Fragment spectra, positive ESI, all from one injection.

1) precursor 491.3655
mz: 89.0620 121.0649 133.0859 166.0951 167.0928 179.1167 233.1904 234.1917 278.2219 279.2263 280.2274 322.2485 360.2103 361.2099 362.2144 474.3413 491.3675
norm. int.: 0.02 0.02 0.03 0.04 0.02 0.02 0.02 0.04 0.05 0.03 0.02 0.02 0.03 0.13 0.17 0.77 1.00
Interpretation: Candidate ion formulas, none certain: C25H51N2O7+, score 0.20. Observed at 69 s.

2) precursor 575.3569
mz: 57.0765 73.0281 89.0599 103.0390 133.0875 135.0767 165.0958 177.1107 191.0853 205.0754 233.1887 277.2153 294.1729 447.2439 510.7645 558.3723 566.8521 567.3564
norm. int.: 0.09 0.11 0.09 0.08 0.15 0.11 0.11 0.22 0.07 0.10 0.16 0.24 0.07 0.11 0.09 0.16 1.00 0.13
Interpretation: Low-mass fragments fit 103.0390 C4H7O3+, 89.0599 C4H9O2+, 73.0281 C3H5O2+. Observed at 51 s.

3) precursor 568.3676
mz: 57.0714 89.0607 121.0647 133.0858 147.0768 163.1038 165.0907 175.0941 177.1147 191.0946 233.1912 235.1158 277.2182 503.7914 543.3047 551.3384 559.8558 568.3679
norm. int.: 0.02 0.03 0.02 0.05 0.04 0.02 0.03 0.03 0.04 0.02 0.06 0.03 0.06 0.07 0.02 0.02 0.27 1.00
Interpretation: Low-mass fragments fit 133.0858 C6H13O3+, 121.0647 C8H9O+. Observed at 43 s.

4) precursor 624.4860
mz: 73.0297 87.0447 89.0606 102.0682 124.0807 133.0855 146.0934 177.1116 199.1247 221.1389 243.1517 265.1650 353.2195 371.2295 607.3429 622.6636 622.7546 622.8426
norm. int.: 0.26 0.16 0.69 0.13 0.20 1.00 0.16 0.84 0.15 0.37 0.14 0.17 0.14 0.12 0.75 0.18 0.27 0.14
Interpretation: Low-mass fragments fit 87.0447 C4H7O2+. Observed at 18 s.

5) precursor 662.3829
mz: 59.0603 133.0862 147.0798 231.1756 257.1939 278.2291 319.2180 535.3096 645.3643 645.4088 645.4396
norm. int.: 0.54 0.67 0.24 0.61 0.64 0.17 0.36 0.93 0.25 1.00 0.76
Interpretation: Low-mass fragments fit 133.0862 C6H13O3+, 59.0603 C2H7N2+. Observed at 54 s.

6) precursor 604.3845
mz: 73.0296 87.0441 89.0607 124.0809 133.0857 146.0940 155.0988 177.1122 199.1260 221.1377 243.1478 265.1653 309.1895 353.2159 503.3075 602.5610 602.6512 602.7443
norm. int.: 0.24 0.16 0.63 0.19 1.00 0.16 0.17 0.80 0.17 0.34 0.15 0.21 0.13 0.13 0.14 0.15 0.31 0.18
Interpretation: Low-mass fragments fit 87.0441 C4H7O2+. Observed at 18 s.

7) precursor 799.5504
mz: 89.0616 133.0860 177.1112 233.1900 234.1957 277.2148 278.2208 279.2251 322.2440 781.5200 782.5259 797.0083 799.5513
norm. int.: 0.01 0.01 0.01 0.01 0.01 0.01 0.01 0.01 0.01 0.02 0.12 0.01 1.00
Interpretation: Mass differences fit NH3 to 782.5259. Low-mass fragments fit 133.0860 C6H13O3+. Observed at 52 s.

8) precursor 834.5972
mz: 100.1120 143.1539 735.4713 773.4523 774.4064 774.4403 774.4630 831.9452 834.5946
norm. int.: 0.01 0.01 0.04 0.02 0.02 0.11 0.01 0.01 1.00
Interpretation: Low-mass fragments fit 143.1539 C8H19N2+, 100.1120 C6H14N+. Observed at 52 s.

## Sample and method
Organism: Rattus norvegicus
Method: positive mode
Strain: high capacity runner (HCR)
Material: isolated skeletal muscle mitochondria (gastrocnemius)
Treatment: 10 minutes exercise
Title: Metabolomics Workbench ST000671 - GNPS - LCR/HCR rat mitochondrial study
